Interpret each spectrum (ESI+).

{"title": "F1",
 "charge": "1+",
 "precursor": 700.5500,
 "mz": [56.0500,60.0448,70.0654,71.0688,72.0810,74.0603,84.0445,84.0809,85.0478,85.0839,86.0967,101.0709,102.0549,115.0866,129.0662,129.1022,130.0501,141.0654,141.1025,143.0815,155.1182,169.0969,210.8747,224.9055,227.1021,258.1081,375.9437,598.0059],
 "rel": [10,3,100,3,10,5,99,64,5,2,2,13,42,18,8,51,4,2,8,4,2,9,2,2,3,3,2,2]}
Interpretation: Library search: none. No formula scored well. Small ions: 141.1025 C7H13N2O+, 129.1022 C6H13N2O+, 129.0662 C5H9N2O2+, 115.0866 C5H11N2O+, 102.0549 C4H8NO2+, 101.0709 C4H9N2O+, 84.0809 C5H10N+, 84.0445 C4H6NO+, 74.0603 C3H8NO+, 72.0810 C4H10N+, 70.0654 C4H8N+, 56.0500 C3H6N+. Retention 180 s.

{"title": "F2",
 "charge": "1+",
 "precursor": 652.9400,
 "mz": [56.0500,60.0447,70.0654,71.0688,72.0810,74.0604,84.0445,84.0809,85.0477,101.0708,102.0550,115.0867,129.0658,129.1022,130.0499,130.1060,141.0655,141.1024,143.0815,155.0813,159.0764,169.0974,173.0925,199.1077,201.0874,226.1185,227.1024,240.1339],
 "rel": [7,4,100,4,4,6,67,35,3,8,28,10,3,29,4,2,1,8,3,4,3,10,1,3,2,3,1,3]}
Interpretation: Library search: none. No formula scored well. Small ions: 169.0974 C8H13N2O2+, 141.1024 C7H13N2O+, 129.1022 C6H13N2O+, 115.0867 C5H11N2O+, 102.0550 C4H8NO2+, 101.0708 C4H9N2O+, 84.0809 C5H10N+, 84.0445 C4H6NO+, 74.0604 C3H8NO+, 70.0654 C4H8N+, 56.0500 C3H6N+. Retention 181 s.

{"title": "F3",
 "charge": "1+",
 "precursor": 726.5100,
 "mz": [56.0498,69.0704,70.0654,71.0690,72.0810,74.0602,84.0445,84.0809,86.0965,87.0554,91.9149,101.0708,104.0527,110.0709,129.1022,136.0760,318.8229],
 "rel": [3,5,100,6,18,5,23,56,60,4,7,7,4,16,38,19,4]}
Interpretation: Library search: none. No formula scored well. Small ions: 136.0760 C8H10NO+, 129.1022 C6H13N2O+, 110.0709 C5H8N3+, 101.0708 C4H9N2O+, 86.0965 C5H12N+, 84.0809 C5H10N+, 84.0445 C4H6NO+, 74.0602 C3H8NO+, 72.0810 C4H10N+, 70.0654 C4H8N+. Retention 223 s.

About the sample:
Sample origin: Mus musculus
Mass spectrometer: Q Exactive
Preparation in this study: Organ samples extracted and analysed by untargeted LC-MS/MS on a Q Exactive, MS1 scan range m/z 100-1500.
Sex: female
Material: brain
Study: ABX 3D Mouse Plates 22-28
Keywords: 3DMouse
Accession: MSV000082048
